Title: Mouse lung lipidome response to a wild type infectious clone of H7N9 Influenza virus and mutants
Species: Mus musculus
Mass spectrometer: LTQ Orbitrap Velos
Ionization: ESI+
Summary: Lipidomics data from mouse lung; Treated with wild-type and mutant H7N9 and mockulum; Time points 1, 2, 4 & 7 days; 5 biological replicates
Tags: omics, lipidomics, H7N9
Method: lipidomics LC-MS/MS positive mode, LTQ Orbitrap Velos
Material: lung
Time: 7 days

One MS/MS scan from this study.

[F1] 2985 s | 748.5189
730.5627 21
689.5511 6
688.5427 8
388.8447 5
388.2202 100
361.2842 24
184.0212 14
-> Ranked ion formulas (unconfirmed): C41H76NNaO7P+, score 0.14. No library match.
